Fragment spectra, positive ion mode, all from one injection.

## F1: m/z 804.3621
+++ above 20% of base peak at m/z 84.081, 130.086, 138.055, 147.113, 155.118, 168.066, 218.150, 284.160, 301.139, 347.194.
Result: Low-mass fragments fit 168.066 C8H10NO3+, 155.118 C8H15N2O+, 147.113 C6H15N2O2+, 138.055 C7H8NO2+, 130.086 C6H12NO2+, 84.081 C5H10N+. Often a marker: 84.081 (lysine or pipecolate immonium); isomers are possible. Eluted at 2.0 min.

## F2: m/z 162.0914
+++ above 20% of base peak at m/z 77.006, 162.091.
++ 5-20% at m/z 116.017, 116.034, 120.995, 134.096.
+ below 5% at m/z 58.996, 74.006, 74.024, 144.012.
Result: Neutral losses: CO to 134.096. Low-mass fragments fit 134.096 C9H12N+. Eluted at 2.1 min.

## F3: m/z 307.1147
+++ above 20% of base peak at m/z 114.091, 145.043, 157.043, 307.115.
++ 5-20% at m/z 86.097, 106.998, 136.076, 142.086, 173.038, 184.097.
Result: Tentative formulas, best first: C12H23N2O3S2+, score 0.89. If right, neutral C12H22N2O3S2, [M+H]+. Under C12H23N2O3S2+: fragment formulas: 184.097 C9H14NO3+, 173.038 C6H9N2O2S+, 157.043 C6H9N2OS+, 145.043 C5H9N2OS+, 142.086 C7H12NO2+, 136.076 C8H10NO+, 114.091 C6H12NO+, 106.998 C3H7S2+, 86.097 C5H12N+. Eluted at 2.3 min.

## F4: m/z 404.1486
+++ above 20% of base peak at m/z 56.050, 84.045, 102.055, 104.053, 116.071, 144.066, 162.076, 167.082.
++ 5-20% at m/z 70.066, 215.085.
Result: Likely formula C16H25N3O7S ([M+H]+, ion C16H26N3O7S+). Estimated probability 0.84. Eluted at 2.4 min.
Assigned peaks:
215.085 = C9H15N2O2S+ loss of C7H11NO5
167.082 = C8H11N2O2+
162.076 = C6H12NO4+
144.066 = C6H10NO3+
116.071 = C5H10NO2+
104.053 = C4H10NS+
102.055 = C4H8NO2+
84.045 = C4H6NO+
70.066 = C4H8N+
56.050 = C3H6N+
Structure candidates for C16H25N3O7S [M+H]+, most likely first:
COC(=O)C(CCC(=O)O)NC(=O)C(CCSC)NC(=O)C1CCC(=O)N1 (in silico), p=0.14
none of these, p=0.86

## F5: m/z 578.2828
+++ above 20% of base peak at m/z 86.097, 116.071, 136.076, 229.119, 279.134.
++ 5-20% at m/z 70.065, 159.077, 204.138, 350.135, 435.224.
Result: [M+H]+ of C27H39N5O9; a weak lead is CC(C)CC(NC(=O)C(CC(=O)O)NC(=O)C(N)Cc1ccc(O)cc1)C(=O)NC(C)C(=O)N1CCCC1C(=O)O or something close to it. Likely class: Polypeptides. Estimated probability 0.52. Eluted at 2.5 min.
Assigned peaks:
435.224 = C21H31N4O6+ loss of C6H9NO3
350.135 = C16H20N3O6+
279.134 = C14H19N2O4+
229.119 = C10H17N2O4+
204.138 = C13H18NO+
159.077 = C6H11N2O3+
136.076 = C8H10NO+
116.071 = C5H10NO2+
86.097 = C5H12N+
70.065 = C4H8N+

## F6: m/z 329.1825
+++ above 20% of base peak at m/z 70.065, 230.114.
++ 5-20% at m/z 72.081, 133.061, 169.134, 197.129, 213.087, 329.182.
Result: [M+H]+ of C14H24N4O5; a weak lead is Val-Pro-Asn, CC(C)C(N)C(=O)N1CCCC1C(=O)NC(CC(N)=O)C(=O)O or something close to it. Estimated probability 0.61. Eluted at 2.6 min.
Assigned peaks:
329.182 = precursor
230.114 = C9H16N3O4+ loss of C5H9NO
213.087 = C9H13N2O4+ loss of C5H12N2O
197.129 = C10H17N2O2+ loss of C4H8N2O3
169.134 = C9H17N2O+ loss of C5H8N2O4
133.061 = C4H9N2O3+ loss of C10H16N2O2
72.081 = C4H10N+
70.065 = C4H8N+
Structure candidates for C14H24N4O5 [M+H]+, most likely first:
Val-Pro-Asn, CC(C)C(N)C(=O)N1CCCC1C(=O)NC(CC(N)=O)C(=O)O, p=0.61
none of these, p=0.39

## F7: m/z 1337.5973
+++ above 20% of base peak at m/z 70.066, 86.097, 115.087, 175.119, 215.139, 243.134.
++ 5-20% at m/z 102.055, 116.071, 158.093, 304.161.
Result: Low-mass fragments fit 158.093 C6H12N3O2+, 116.071 C5H10NO2+, 115.087 C5H11N2O+, 102.055 C4H8NO2+, 86.097 C5H12N+, 70.066 C4H8N+. Often a marker: 86.097 (leucine or isoleucine immonium), 70.066 (proline immonium); isomers are possible. Eluted at 2.9 min.

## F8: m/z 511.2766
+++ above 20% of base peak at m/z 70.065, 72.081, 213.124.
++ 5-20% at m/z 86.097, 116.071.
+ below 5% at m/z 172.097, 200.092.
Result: Low-mass fragments fit 116.071 C5H10NO2+, 86.097 C5H12N+, 72.081 C4H10N+, 70.065 C4H8N+. Often a marker: 70.065 (proline immonium); isomers are possible. Tentative formulas, best first: C24H39N4O8+, score 0.27. Eluted at 2.9 min.

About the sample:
Organism listed for the study: Bacteria
Mass spectrometer: Q Exactive
Treatment: iron added
Strain: JB182
Data set: Cheese culture extracts 20190516
MassIVE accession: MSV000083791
